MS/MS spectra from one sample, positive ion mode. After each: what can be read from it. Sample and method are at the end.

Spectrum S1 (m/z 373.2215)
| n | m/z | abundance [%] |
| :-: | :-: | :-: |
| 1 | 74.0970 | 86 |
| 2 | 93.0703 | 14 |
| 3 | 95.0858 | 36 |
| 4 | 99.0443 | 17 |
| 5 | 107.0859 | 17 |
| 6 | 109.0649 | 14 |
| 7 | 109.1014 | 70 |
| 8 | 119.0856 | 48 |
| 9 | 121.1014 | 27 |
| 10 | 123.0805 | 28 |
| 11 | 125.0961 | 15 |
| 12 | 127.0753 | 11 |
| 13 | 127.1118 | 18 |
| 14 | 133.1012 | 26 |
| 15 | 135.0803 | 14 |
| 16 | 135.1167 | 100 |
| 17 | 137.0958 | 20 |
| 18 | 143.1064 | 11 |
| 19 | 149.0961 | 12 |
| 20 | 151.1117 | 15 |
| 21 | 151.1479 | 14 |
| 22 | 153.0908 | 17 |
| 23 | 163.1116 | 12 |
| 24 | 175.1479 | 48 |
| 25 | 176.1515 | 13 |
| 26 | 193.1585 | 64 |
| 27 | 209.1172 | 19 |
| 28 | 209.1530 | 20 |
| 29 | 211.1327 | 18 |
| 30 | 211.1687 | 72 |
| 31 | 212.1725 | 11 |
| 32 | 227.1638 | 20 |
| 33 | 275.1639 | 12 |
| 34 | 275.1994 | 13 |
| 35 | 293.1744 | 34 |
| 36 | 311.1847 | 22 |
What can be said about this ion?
C19H33O7+; most likely C19H32O7 as [M+H]+. No structure assigned. Observed at 180 s.
Fragment ions: 93.0703 = C7H9+; 95.0858 = C7H11+; 99.0443 = C5H7O2+; 107.0859 = C8H11+; 109.0649 = C7H9O+; 109.1014 = C8H13+; 119.0856 = C9H11+; 121.1014 = C9H13+; 123.0805 = C8H11O+; 125.0961 = C8H13O+; 127.0753 = C7H11O2+; 127.1118 = C8H15O+; 133.1012 = C10H13+; 135.0803 = C9H11O+; 135.1167 = C10H15+; 137.0958 = C9H13O+; 143.1064 = C8H15O2+; 149.0961 = C10H13O+; 151.1117 = C10H15O+; 151.1479 = C11H19+; 153.0908 = C9H13O2+; 163.1116 = C11H15O+; 175.1479 = C13H19+ (C6H14O7 lost); 193.1585 = C13H21O+ (C6H12O6 lost); 209.1172 = C12H17O3+ (C7H16O4 lost); 209.1530 = C13H21O2+ (C6H12O5 lost); 211.1327 = C12H19O3+ (C7H14O4 lost); 211.1687 = C13H23O2+ (C6H10O5 lost); 227.1638 = C13H23O3+ (C6H10O4 lost); 275.1639 = C17H23O3+ (C2H10O4 lost); 293.1744 = C17H25O4+ (C2H8O3 lost)

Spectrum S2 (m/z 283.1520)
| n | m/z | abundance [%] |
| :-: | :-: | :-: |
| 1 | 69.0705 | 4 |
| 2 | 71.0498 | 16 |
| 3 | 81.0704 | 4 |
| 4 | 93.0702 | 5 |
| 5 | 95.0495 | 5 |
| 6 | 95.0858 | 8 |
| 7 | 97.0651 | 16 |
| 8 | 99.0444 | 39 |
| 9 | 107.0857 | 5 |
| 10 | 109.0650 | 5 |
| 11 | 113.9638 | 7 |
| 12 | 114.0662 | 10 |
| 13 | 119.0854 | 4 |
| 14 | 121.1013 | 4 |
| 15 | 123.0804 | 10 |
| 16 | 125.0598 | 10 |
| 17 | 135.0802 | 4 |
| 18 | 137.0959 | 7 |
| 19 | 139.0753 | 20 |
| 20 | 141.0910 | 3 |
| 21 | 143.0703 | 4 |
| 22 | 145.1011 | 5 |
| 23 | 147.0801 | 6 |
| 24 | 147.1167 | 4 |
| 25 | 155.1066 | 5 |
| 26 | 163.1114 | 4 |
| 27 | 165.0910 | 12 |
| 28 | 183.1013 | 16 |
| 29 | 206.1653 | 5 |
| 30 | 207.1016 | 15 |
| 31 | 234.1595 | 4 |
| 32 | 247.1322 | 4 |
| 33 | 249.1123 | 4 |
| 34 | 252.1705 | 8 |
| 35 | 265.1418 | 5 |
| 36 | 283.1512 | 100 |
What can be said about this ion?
Losses from the precursor: H2O to 265.1418, C6H10O4 to 137.0959. Small ions: 155.1066 C9H15O2+, 147.1167 C11H15+, 145.1011 C11H13+, 143.0703 C7H11O3+, 141.0910 C8H13O2+, 137.0959 C9H13O+, 135.0802 C9H11O+, 123.0804 C8H11O+, 121.1013 C9H13+, 119.0854 C9H11+, 114.0662 C4H8N3O+, 107.0857 C8H11+, 99.0444 C5H7O2+, 97.0651 C6H9O+, 95.0858 C7H11+, 93.0702 C7H9+, 81.0704 C6H9+. Observed at 181 s.

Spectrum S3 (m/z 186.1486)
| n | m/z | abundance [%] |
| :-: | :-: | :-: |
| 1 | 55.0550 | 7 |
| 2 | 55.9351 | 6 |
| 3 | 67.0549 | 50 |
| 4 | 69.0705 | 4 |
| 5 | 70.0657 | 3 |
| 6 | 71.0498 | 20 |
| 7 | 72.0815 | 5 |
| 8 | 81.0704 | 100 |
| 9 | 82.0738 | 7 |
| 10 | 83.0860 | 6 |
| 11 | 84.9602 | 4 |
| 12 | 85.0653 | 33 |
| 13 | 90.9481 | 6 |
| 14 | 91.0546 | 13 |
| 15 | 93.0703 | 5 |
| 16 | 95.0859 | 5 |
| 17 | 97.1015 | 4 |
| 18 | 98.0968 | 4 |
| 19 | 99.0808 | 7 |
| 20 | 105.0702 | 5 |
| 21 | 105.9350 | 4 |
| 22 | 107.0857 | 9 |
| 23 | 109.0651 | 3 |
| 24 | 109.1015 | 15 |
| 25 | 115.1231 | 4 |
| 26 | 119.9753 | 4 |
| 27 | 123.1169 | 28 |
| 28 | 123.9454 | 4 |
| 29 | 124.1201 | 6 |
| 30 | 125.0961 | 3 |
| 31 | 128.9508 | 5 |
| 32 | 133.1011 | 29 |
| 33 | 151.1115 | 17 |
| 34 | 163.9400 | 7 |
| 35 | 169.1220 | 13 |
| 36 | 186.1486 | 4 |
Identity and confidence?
C10H20NO2+; most likely C10H16O2 as [M+NH4]+. No structure assigned. Observed at 181 s.
Fragment ions: 55.0550 = C4H7+ (C6H13NO2 lost); 67.0549 = C5H7+ (C5H13NO2 lost); 69.0705 = C5H9+ (C5H11NO2 lost); 71.0498 = C4H7O+ (C6H13NO lost); 81.0704 = C6H9+ (C4H11NO2 lost); 83.0860 = C6H11+ (C4H9NO2 lost); 85.0653 = C5H9O+ (C5H11NO lost); 91.0546 = C7H7+ (C3H13NO2 lost); 93.0703 = C7H9+ (C3H11NO2 lost); 95.0859 = C7H11+ (C3H9NO2 lost); 97.1015 = C7H13+ (C3H7NO2 lost); 99.0808 = C6H11O+ (C4H9NO lost); 105.0702 = C8H9+ (C2H11NO2 lost); 107.0857 = C8H11+ (C2H9NO2 lost); 109.1015 = C8H13+ (C2H7NO2 lost); 123.1169 = C9H15+ (CH5NO2 lost); 133.1011 = C10H13+ (2 H2O + NH3 lost); 151.1115 = C10H15O+ (H2O + NH3 lost); 169.1220 = C10H17O2+ (NH3 lost); 186.1486 = precursor

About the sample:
Organism: Homo sapiens
Acquired on: Q Exactive
Study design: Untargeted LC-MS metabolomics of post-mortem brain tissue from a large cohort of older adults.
Material: brain tissue
Data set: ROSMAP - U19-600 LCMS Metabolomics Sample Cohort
